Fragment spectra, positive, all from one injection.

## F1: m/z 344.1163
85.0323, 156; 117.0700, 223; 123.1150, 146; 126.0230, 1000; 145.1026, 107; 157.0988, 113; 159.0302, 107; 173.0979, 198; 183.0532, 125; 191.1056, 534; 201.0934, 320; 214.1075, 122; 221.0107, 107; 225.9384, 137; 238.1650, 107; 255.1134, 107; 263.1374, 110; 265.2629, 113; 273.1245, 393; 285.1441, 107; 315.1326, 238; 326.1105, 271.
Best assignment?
Ion formula probably C15H22NO6S+. It comes off at 195 s.

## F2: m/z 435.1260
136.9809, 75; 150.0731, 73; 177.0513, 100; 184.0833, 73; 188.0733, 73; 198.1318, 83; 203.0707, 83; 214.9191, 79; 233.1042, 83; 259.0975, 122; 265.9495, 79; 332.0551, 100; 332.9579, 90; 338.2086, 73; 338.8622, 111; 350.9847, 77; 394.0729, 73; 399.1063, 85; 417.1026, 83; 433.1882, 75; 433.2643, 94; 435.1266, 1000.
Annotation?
Ion formula probably C19H24NaO10+. A better scan would help confirm this. It comes off at 217 s.

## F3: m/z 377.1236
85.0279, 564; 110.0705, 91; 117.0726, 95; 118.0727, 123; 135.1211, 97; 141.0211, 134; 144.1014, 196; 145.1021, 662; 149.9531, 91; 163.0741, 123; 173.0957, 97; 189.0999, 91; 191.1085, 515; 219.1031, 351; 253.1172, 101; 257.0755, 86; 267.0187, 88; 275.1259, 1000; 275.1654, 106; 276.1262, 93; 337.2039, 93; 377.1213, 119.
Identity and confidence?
Ion formula probably C19H21O8+. This ion alone may not settle the call. It comes off at 217 s.

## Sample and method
Organism or sample type: Homo sapiens
Instrument: maXis 4G
Study design: Blood plasma from a twin cohort with healthy individuals and patients with liver cirrhosis (NAFLD), plus mouse samples from germ-free and specific-pathogen-free animals, profiled by untargeted LC-MS metabolomics. The design supports comparing cirrhosis with healthy plasma.
Preparation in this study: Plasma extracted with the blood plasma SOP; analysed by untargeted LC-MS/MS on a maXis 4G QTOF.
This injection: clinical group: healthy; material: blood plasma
Dataset: Nobel twin study blood plasma
